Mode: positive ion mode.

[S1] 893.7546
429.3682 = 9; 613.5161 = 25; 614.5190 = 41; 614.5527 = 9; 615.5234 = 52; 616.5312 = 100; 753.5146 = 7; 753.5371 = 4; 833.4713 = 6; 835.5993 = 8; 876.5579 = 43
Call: Tentative composition C58H101O6+. Another ion of the same compound would help confirm this. Some main peaks are unassigned, so the spectrum may be mixed. Retention 338 s.

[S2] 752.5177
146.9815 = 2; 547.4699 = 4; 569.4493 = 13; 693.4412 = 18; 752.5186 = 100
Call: Ion formula C40H76NNaO8P+; adduct and structure open. Retention 342 s.

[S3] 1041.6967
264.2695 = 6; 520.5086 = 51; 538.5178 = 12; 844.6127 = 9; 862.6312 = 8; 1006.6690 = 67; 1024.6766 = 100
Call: Ion C52H101N2O18+, likely [M+NH4]+ of C52H97NO18; structure open. Retention 346 s.
Annotated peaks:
  1024.6766 C52H98NO18+ loss of NH3
  1006.6690 C52H96NO17+ loss of H2O + NH3
  862.6312 C46H88NO13+ loss of C6H13NO5
  844.6127 C46H86NO12+ loss of C6H15NO6
  264.2695 C18H34N+
Possible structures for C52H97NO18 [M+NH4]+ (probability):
  CCCCCCCCCCCCCC=CC(O)C(COC1OC(CO)C(OC2OC(CO)C(OC3OC(CO)C(O)C(O)C3O)C(O)C2O)C(O)C1O)NC(=O)CCCCCCCCCCCCCCC (0.30)
  iGb3Cer d18:0/16:1, CCCCCCCCCC=CCCCCC(=O)NC(COC1OC(CO)C(OC2OC(CO)C(O)C(OC3OC(CO)C(O)C(O)C3O)C2O)C(O)C1O)C(O)CCCCCCCCCCCCCCC (0.09)
  CCCCCCCCCCCCCC=CC(O)C(COC1OC(COC2OC(COC3OC(CO)C(O)C(O)C3O)C(O)C(O)C2O)C(O)C(O)C1O)NC(=O)CCCCCCCCCCCCCCC (0.06)
  CCCCCCCCCCC=CCCCCCCCCCCCC(=O)NC(COC1OC(CO)C(OC2OC(CO)C(OC3OC(CO)C(O)C(O)C3O)C(O)C2O)C(O)C1O)C(O)CCCCCCC (0.03)
  something else (0.52)

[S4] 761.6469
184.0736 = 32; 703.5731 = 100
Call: Probably SM 38:0;O2, C43H89N2O6P, as [M+H]+. Retention 349 s.
Annotated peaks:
  703.5731 C39H80N2O6P+ loss of C4H10
  184.0736 C5H15NO4P+

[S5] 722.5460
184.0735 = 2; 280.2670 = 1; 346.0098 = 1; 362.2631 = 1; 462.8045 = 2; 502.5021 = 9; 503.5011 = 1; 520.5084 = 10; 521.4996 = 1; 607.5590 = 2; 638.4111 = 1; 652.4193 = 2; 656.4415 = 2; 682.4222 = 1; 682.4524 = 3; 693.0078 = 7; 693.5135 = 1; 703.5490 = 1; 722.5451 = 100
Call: Tentative composition C40H78NNaO6P+. Another ion of the same compound would help confirm this. Retention 354 s.
Annotated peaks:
  722.5451 C40H78NNaO6P+ (precursor)
  502.5021 C34H64NO+

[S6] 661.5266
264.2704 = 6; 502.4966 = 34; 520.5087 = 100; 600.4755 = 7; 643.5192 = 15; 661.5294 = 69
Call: Probably PE-Cer 34:1;O2, C36H73N2O6P, as [M+H]+. Retention 361 s.
Annotated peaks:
  661.5294 C36H74N2O6P+ (precursor)
  643.5192 C36H72N2O5P+ loss of H2O
  600.4755 C34H67NO5P+ loss of C2H7NO
  520.5087 C34H66NO2+ loss of C2H8NO4P
  502.4966 C34H64NO+ loss of C2H10NO5P
  264.2704 C18H34N+

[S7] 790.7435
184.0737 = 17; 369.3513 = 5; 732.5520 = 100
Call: Tentative composition C54H96NO2+. Some main peaks are unassigned, so the spectrum may be mixed. Retention 368 s.

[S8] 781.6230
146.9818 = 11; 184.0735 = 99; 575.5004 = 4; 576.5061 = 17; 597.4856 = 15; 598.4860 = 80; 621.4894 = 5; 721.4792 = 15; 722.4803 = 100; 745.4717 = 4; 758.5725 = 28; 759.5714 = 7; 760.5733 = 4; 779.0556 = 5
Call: Tentative composition C45H86N2O6P+. A better scan would help confirm this. Retention 381 s.

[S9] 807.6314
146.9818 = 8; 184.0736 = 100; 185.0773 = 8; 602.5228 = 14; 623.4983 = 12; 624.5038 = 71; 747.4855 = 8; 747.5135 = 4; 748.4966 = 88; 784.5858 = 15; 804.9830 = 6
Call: A weak lead: SM 42:5;O2, C47H87N2O6P, [M+H]+. Retention 388 s.
Annotated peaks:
  184.0736 C5H15NO4P+

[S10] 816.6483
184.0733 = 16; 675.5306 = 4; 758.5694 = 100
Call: Ion C46H91NO8P+, likely [M+H]+ of C46H90NO8P; structure open. Retention 388 s.
Annotated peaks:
  758.5694 C42H81NO8P+ loss of C4H10
  675.5306 C38H76O7P+ loss of C8H15NO
  184.0733 C5H15NO4P+

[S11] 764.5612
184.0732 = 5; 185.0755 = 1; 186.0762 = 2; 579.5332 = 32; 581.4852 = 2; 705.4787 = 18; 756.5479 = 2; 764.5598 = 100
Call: A weak lead: PC O-34:3, C42H80NO7P, [M+Na]+. Another ion of the same compound would help confirm this. Retention 400 s.
Annotated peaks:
  764.5598 C42H80NNaO7P+ (precursor)
  186.0762 C8H12NO4+

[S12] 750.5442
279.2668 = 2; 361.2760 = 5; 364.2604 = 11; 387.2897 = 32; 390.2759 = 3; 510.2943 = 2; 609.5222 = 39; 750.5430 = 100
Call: Ion formula C43H77NO7P+; adduct and structure open. Class: Glycerophospholipids. Retention 405 s.
Annotated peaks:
  750.5430 C43H77NO7P+ (precursor)
  390.2759 C20H41NO4P+
  387.2897 C25H39O3+
  364.2604 C18H39NO4P+
  361.2760 C23H37O3+
  279.2668 C19H35O+

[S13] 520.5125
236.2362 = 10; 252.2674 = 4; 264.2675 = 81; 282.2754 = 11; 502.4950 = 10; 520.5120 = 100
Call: Probably Cer 34:1;O2, C34H67NO3, as [M+H-H2O]+. Retention 415 s.
Annotated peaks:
  520.5120 C34H66NO2+ (precursor)
  264.2675 C18H34N+
  252.2674 C17H34N+
  236.2362 C16H30N+

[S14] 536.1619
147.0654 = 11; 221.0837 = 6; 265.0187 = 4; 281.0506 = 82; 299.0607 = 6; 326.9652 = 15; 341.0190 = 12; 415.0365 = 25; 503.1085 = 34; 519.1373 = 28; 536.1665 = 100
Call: Reads as siloxane background ion. Retention 420 s.

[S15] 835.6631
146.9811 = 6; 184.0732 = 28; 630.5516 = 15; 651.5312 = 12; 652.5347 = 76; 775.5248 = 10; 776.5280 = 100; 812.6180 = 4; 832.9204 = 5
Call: Tentative composition C49H92N2O6P+. Retention 427 s.

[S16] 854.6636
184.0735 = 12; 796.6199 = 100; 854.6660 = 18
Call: Ion C49H93NO8P+, likely [M+H]+ of C49H92NO8P; structure open. Retention 429 s.
Annotated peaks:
  854.6660 C49H93NO8P+ (precursor)
  796.6199 C46H87NO7P+ loss of C3H6O
  184.0735 C5H15NO4P+

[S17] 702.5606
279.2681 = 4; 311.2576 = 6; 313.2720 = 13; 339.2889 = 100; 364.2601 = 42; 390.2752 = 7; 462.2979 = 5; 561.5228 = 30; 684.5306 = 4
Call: Tentative formulas, best first: C43H76NO6+ 0.19. Retention 433 s.

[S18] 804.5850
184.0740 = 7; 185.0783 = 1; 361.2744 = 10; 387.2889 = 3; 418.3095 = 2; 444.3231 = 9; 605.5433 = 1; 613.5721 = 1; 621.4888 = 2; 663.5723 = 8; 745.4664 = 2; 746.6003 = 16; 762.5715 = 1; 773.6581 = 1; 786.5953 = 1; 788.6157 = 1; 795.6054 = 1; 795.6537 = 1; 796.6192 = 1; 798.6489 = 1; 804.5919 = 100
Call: Tentative composition C47H83NO7P+. Retention 448 s.
Annotated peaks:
  804.5919 C47H83NO7P+ (precursor)
  746.6003 C46H83O5P+•
  663.5723 C45H75O3+ loss of C2H8NO4P
  444.3231 C24H47NO4P+
  387.2889 C25H39O3+
  361.2744 C23H37O3+
  184.0740 C5H15NO4P+

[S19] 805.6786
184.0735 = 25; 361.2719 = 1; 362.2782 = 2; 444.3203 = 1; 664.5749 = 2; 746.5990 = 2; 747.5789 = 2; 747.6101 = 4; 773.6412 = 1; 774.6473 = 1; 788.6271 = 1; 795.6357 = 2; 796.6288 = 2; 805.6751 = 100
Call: Tentative composition C45H94N2O7P+. Retention 451 s.
Annotated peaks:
  805.6751 C45H94N2O7P+ (precursor)
  184.0735 C5H15NO4P+

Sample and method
Source: Homo sapiens
Treatment: electroconvulsive therapy
Material: blood plasma
Time: about 3 weeks, before tenth ECT
Clinical group: treatment-resistant depression
Method: QTOF positive mode
Project: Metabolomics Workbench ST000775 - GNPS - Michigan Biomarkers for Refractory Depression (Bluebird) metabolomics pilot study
